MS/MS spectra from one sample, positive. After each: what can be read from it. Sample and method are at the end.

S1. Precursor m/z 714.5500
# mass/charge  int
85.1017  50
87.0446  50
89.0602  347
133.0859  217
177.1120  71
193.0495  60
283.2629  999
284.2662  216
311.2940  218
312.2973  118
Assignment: Tentative formulas, best first: C40H76NO9+ 0.62. The first would be C40H75NO9 as [M+H]+. If C40H76NO9+: fragment formulas: 311.2940 C20H39O2+, 283.2629 C18H35O2+, 193.0495 C10H9O4+, 87.0446 C4H7O2+, 85.1017 C6H13+. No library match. tR 6.0 min.

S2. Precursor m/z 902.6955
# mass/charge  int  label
85.1017  262  C6H13+
87.0446  102  C4H7O2+
89.0602  999
117.0912  107  C6H13O2+
131.1067  153  C7H15O2+
133.0860  182
177.1120  117
257.2472  185  C16H33O2+
339.3255  950  C22H43O2+
340.3286  241
Assignment: Ion formula probably C48H97NNaO12+. This ion alone may not settle the call. Estimated probability 0.71. tR 6.2 min.

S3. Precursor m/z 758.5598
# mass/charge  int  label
87.0447  56  C4H7O2+
89.0602  254  C4H9O2+
117.0912  34
133.0860  148
177.1122  45
283.2200  32
283.2333  48
283.2629  999  C18H35O2+
284.2662  201
311.2942  77  C20H39O2+
Assignment: Tentatively CCCCCCCCCCCCCCCC(=O)OCCOCCOCCOCCOCCOCCOCCOCCOCCOCCOCCO or a related isomer (C38H76O13, [M+NH4]+). Estimated probability 0.70. tR 6.5 min.
Chance of each structure for C38H76O13 [M+NH4]+: CCCCCCCCCCCCCCCC(=O)OCCOCCOCCOCCOCCOCCOCCOCCOCCOCCOCCO: 70%; not listed: 30%

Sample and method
Source: Homo sapiens
MS platform: Q Exactive
Preparation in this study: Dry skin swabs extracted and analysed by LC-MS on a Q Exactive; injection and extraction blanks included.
Run details: material: skin swab, left hip (dry swab); time: 2 days since placement; clinical group: pre rupture
Dataset: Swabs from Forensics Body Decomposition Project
